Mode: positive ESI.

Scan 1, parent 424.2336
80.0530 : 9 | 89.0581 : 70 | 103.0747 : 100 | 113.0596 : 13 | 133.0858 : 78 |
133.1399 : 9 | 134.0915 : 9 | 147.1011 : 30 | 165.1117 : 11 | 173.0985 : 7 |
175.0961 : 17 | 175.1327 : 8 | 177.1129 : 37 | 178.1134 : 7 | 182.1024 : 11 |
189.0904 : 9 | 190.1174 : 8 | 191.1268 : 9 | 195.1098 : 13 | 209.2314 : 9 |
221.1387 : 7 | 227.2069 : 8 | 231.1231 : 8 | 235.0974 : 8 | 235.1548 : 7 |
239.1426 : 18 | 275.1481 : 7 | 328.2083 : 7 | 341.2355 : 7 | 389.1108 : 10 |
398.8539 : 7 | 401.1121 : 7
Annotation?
Ion formula probably C22H34NO7+. (p = 0.66). Eluted at 3.5 min.
Peak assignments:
- 89.0581 C4H9O2+
- 103.0747 C5H11O2+
- 113.0596 C6H9O2+
- 133.0858 C6H13O3+
- 147.1011 C7H15O3+
- 165.1117 C7H17O4+
- 175.0961 C8H15O4+
- 175.1327 C9H19O3+
- 177.1129 C8H17O4+
- 182.1024 C6H16NO5+
- 189.0904 C12H13O2+
- 191.1268 C9H19O4+
- 221.1387 C10H21O5+
- 231.1231 C11H19O5+
- 235.0974 C13H15O4+
- 235.1548 C11H23O5+
- 275.1481 C13H23O6+
- 328.2083 C17H30NO5+ (loss of C5H4O2)

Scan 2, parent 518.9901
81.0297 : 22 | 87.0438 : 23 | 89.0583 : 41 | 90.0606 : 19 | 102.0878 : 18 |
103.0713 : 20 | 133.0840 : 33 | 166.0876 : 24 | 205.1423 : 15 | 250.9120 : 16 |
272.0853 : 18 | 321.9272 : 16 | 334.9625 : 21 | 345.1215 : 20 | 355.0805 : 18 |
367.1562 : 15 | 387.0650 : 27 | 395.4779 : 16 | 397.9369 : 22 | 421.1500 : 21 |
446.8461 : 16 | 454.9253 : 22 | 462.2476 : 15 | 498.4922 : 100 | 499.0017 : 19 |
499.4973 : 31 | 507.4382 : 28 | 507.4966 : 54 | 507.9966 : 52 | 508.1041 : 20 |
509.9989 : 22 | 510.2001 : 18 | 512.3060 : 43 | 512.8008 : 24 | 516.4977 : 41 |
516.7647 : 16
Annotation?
Fragments with one fitting formula: 89.0583 C4H9O2+, 87.0438 C4H7O2+. Possible markers: 89.0583 (polyethylene glycol unit). Eluted at 3.6 min.

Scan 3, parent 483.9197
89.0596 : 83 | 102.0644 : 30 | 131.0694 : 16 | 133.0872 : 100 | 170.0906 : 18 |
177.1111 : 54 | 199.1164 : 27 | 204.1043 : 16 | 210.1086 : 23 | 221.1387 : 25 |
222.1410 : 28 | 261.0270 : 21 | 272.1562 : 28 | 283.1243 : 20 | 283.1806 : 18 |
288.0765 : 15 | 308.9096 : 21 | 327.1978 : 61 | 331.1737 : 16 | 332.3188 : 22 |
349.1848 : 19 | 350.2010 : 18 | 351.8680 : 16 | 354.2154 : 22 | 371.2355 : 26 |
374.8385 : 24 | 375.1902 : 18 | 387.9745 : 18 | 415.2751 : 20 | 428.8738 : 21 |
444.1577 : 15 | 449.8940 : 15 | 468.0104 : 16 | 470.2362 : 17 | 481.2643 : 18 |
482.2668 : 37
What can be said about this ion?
Fragments with one fitting formula: 102.0644 C3H8N3O+, 89.0596 C4H9O2+. Possible markers: 89.0596 (polyethylene glycol unit). Eluted at 3.7 min.

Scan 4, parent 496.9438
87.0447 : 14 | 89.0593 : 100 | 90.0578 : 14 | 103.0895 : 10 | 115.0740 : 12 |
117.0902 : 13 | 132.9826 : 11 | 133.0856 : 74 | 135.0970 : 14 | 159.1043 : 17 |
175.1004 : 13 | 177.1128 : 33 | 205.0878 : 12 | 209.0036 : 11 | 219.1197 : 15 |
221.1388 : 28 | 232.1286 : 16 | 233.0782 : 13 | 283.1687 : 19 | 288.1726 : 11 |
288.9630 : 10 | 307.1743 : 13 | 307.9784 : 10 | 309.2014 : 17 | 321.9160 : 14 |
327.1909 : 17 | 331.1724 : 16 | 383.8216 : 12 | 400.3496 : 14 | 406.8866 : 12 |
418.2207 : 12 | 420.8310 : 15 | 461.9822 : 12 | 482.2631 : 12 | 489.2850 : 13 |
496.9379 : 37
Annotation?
Fragments with one fitting formula: 89.0593 C4H9O2+, 87.0447 C4H7O2+. Possible markers: 89.0593 (polyethylene glycol unit). Eluted at 3.8 min.

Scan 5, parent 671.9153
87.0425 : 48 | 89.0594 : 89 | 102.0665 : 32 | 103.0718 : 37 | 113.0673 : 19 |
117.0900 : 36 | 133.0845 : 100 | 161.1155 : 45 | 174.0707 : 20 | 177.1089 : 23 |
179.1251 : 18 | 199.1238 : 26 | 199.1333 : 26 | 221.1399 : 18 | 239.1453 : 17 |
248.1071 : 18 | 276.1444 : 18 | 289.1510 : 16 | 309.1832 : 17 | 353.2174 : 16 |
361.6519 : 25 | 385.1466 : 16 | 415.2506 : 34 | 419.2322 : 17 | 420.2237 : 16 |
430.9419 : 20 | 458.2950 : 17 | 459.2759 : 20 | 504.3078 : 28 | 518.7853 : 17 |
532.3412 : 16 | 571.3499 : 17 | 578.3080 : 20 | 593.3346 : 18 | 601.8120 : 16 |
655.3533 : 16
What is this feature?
Fragments with one fitting formula: 89.0594 C4H9O2+, 87.0425 C4H7O2+. Possible markers: 89.0594 (polyethylene glycol unit). Eluted at 5.2 min.

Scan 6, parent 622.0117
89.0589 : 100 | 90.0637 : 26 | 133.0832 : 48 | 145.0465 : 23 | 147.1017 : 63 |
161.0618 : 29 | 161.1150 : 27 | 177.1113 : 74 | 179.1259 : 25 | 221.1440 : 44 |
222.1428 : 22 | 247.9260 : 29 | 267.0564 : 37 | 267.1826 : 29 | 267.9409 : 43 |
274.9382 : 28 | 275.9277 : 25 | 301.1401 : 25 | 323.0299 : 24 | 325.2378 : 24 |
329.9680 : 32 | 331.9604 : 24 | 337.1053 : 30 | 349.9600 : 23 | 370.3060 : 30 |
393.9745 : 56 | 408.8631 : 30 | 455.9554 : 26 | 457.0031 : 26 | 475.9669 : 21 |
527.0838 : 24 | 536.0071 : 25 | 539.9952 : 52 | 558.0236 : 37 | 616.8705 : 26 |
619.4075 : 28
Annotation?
Losses from the precursor: C3H2O3 to 536.0071. Fragments with one fitting formula: 89.0589 C4H9O2+. Possible markers: 89.0589 (polyethylene glycol unit). Eluted at 5.4 min.

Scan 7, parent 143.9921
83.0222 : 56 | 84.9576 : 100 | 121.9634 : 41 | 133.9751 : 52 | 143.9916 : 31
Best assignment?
Reads as inorganic or metal-containing ion. (p = 0.80). Eluted at 5.7 min.

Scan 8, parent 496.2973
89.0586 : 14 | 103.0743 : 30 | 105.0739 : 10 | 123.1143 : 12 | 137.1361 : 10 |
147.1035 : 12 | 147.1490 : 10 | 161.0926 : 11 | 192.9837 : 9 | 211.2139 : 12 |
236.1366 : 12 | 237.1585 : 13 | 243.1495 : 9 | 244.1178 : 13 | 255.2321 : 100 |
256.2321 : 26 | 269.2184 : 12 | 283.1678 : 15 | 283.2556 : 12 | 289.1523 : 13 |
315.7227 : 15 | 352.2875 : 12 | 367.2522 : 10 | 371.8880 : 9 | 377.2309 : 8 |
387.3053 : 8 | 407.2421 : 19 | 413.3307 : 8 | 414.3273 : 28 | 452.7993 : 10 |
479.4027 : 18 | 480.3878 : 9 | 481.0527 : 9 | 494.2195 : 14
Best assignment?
Losses from the precursor: C5H7NO3 to 367.2522. Fragments with one fitting formula: 147.1490 C7H19N2O+, 89.0586 C4H9O2+. Eluted at 7.2 min.

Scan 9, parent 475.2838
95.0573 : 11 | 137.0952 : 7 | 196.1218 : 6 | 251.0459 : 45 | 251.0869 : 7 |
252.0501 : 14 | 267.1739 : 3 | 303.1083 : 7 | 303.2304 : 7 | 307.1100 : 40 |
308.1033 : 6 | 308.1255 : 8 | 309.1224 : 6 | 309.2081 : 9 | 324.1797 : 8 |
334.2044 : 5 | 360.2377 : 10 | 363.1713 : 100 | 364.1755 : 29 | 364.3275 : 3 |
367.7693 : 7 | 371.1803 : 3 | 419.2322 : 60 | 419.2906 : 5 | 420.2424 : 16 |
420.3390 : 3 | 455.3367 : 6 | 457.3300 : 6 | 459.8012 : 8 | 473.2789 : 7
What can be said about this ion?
Formula candidates: C23H43N2O6S+, score 0.10. Eluted at 7.4 min.

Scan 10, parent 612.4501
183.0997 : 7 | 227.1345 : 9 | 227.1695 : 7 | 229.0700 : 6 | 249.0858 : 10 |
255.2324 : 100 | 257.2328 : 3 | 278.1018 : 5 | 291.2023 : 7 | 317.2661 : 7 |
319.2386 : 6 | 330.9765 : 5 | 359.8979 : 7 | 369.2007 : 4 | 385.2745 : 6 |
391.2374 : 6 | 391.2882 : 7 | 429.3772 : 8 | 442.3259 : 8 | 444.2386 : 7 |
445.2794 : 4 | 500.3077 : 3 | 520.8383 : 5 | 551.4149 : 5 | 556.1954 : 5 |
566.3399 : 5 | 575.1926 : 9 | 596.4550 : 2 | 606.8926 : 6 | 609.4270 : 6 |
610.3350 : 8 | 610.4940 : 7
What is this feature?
Formula candidates: C34H62NO8+, score 0.12. Eluted at 7.4 min.

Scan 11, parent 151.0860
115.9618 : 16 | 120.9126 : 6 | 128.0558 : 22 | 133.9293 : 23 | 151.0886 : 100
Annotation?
Ion formula probably C8H11N2O+. Eluted at 9.0 min.

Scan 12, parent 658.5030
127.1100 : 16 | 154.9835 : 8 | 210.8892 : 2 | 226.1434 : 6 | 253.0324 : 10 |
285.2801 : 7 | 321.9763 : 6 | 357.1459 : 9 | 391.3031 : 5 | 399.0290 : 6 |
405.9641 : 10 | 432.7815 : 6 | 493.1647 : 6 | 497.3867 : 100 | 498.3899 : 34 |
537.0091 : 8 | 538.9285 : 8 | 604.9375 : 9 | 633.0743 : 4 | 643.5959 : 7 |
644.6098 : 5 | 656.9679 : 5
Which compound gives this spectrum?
Formula candidates: C40H68NO6+, score 0.38. Eluted at 9.5 min.

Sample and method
Organism or sample type: Homo sapiens
Acquired on: maXis
Method: C18 reverse phase, ESI positive, maXis
Clinical group: healthy
Extract: ethanol-water 1:1
Material: facial skin swab
Dataset: Shiseido skin samples
Accession: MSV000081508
